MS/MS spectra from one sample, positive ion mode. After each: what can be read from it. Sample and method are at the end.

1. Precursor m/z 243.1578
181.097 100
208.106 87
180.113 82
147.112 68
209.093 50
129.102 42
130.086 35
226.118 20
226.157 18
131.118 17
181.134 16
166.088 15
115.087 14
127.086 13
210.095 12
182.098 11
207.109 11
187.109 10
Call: Unknown. tR 68 s.

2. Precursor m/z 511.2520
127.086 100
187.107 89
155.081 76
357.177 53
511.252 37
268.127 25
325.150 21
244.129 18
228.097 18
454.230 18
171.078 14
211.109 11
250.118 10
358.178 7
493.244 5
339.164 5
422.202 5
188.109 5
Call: Tentatively CC(NC(=O)C1CCCN1C(=O)CNC(=O)C1CC(O)CN1C(=O)C1CCCN1C(=O)CN)C(=O)O or a related isomer (C22H34N6O8, [M+H]+). Class: Polypeptides. tR 107 s.
Candidates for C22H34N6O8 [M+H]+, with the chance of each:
  CC(NC(=O)C1CCCN1C(=O)CNC(=O)C1CC(O)CN1C(=O)C1CCCN1C(=O)CN)C(=O)O 0.57
  something else 0.43
Peak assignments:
  127.086 C6H11N2O+
  155.081 C7H11N2O2+
  171.078 C10H9N3+•
  187.107 C8H15N2O3+
  211.109 C10H15N2O3+
  228.097 C9H14N3O4+
  244.129 C10H18N3O4+
  250.118 C12H16N3O3+
  268.127 C7H18N5O6+
  339.164 C10H23N6O7+
  357.177 C15H25N4O6+
  422.202 C19H28N5O6+ (loss of C3H7NO2)
  454.230 C20H32N5O7+ (loss of C2H3NO)
  493.244 C22H33N6O7+ (loss of H2O)
  511.252 C22H35N6O8+ precursor

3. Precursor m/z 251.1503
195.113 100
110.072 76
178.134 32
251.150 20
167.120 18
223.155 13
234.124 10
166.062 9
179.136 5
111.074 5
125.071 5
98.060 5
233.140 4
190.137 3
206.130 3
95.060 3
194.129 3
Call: Likely formula C12H18N4O2 ([M+H]+, ion C12H19N4O2+). tR 100 s.
Candidates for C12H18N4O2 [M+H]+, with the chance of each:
  Cyclo(histidyl-leucyl), CC(C)CC1NC(=O)C(Cc2cnc[nH]2)NC1=O 0.37
  something else 0.63
Peak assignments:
  98.060 C5H8NO+
  110.072 C5H8N3+
  125.071 C6H9N2O+
  166.062 C7H8N3O2+ (loss of C5H11N)
  178.134 C10H16N3+ (loss of C2H3NO2)
  195.113 C10H15N2O2+ (loss of C2H4N2)
  223.155 C11H19N4O+ (loss of CO)
  234.124 C12H16N3O2+ (loss of NH3)
  251.150 C12H19N4O2+ precursor

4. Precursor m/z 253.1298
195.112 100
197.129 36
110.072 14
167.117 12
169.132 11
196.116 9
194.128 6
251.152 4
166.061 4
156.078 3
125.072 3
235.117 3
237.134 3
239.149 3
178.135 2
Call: Tentatively Pro-His, O=C(O)C(Cc1cnc[nH]1)NC(=O)C1CCCN1 or a related isomer (C11H16N4O3, [M+H]+). tR 104 s.
Candidates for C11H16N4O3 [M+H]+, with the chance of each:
  Pro-His, O=C(O)C(Cc1cnc[nH]1)NC(=O)C1CCCN1 0.39
  Histidylproline, NC(Cc1c[nH]cn1)C(=O)N1CCCC1C(=O)O 0.06
  something else 0.55
Peak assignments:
  110.072 C5H8N3+
  167.117 C9H15N2O+ (loss of C2H2N2O2)
  194.128 C10H16N3O+ (loss of CHNO2)
  195.112 C10H15N2O2+ (loss of CH2N2O)
  197.129 C10H17N2O2+ (loss of CN2O)

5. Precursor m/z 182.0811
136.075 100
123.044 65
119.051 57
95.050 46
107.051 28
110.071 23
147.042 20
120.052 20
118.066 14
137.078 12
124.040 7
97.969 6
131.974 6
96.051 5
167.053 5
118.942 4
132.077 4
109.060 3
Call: Mass differences fit CH2O2 + H2O to 118.066. Fragments with one fitting formula: 124.040 C6H6NO2+, 118.066 C8H8N+, 95.050 C6H7O+. tR 78 s.

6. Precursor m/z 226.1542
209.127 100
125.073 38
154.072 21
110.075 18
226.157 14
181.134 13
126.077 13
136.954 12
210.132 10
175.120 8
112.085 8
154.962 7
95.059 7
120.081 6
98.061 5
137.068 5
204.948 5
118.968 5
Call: Tentative composition C11H20N3O2+. This scan alone may not settle the call. tR 87 s.
Peak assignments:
  95.059 C5H7N2+
  98.061 C5H8NO+
  120.081 C8H10N+
  181.134 C10H17N2O+ (loss of CH3NO)
  209.127 C11H17N2O2+ (loss of NH3)
  226.157 C11H20N3O2+ precursor

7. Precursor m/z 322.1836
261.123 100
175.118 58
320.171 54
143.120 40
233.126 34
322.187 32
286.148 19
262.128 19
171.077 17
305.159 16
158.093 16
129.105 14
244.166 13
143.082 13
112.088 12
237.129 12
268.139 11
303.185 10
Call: Tentative composition C15H24N5O3+. tR 110 s.
Peak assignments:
  112.088 C5H10N3+
  143.082 C6H11N2O2+
  158.093 C6H12N3O2+
  171.077 C7H11N2O3+
  175.118 C6H15N4O2+
  233.126 C11H15N5O+•
  244.166 C11H22N3O3+ (loss of C4H2N2)
  261.123 C14H17N2O3+ (loss of CH7N3)
  268.139 C11H18N5O3+ (loss of C4H6)
  322.187 C15H24N5O3+ precursor

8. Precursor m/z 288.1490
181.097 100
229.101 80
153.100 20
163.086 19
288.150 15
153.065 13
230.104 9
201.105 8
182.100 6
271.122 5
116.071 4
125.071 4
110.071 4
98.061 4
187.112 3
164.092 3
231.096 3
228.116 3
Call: Likely formula C11H21N5O2S ([M+H]+, ion C11H22N5O2S+). tR 110 s.
Candidates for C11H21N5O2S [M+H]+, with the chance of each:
  CSCCC1NC(=O)C(CCCNC(=N)N)NC1=O (in silico) 0.20
  something else 0.80
Peak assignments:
  116.071 C5H10NO2+
  125.071 C6H9N2O+
  153.065 C7H9N2O2+
  153.100 C6H11N5+•
  163.086 C9H11N2O+
  181.097 C9H13N2O2+
  201.105 C9H17N2OS+ (loss of C2H5N3O)
  229.101 C10H17N2O2S+ (loss of CH5N3)
  271.122 C11H19N4O2S+ (loss of NH3)
  288.150 C11H22N5O2S+ precursor

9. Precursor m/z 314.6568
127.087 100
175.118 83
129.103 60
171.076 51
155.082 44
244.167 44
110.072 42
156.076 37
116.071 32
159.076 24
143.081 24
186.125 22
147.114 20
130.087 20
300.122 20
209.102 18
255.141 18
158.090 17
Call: Not annotated. tR 62 s.

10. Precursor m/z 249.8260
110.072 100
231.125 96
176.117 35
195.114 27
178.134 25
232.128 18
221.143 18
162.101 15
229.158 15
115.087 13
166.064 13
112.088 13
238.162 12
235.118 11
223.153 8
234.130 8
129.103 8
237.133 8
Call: No confident match or formula. tR 78 s.

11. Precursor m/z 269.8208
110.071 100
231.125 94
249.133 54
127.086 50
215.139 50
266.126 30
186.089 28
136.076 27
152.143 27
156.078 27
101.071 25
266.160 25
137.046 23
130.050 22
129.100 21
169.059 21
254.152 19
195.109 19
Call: No confident match or formula. tR 118 s.

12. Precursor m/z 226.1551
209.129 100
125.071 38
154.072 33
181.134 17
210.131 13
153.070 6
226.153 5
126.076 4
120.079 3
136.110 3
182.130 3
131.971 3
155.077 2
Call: Tentative composition C11H20N3O2+. This scan alone may not settle the call. tR 92 s.
Peak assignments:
  125.071 C6H9N2O+
  181.134 C10H17N2O+ (loss of CH3NO)
  209.129 C11H17N2O2+ (loss of NH3)
  226.153 C11H20N3O2+ precursor

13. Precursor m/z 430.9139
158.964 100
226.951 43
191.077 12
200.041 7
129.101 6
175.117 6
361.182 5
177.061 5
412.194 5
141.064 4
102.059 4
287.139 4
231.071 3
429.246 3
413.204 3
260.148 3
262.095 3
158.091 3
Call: Likely salt cluster ion: C6O6F9Na4+. tR 55 s.

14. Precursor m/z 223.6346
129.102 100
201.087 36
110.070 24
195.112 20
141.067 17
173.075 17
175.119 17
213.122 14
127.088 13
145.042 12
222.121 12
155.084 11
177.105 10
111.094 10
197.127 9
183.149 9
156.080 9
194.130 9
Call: No annotation. tR 58 s.

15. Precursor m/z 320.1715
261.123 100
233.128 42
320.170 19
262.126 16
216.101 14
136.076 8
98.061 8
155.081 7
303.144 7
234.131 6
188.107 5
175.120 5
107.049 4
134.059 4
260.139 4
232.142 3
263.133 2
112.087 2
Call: Tentatively N=C(N)NCCCC1NC(=O)C(Cc2ccc(O)cc2)NC1=O or a related isomer (C15H21N5O3, [M+H]+). tR 103 s.
Candidates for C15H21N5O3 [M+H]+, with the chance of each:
  N=C(N)NCCCC1NC(=O)C(Cc2ccc(O)cc2)NC1=O 0.67
  something else 0.33
Peak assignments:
  98.061 C5H8NO+
  107.049 C7H7O+
  136.076 C8H10NO+
  155.081 C7H11N2O2+
  175.120 C6H15N4O2+
  188.107 C12H14NO+
  216.101 C13H14NO2+
  233.128 C13H17N2O2+ (loss of C2H5N3O)
  261.123 C14H17N2O3+ (loss of CH5N3)
  303.144 C15H19N4O3+ (loss of NH3)
  320.170 C15H22N5O3+ precursor

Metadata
Organism: Cutibacterium acnes
Instrument: maXis
Study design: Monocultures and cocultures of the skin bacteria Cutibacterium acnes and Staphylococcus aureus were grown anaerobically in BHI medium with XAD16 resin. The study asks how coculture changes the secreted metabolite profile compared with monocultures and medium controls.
Sample metadata: treatment: monoculture; medium: BHI with XAD16; strain: KPA171202; setting: anaerobic; extract: methanol-water (4:1); material: culture XAD16 extract; method: C18 reversed phase, maXis Q-TOF, ESI positive
Project: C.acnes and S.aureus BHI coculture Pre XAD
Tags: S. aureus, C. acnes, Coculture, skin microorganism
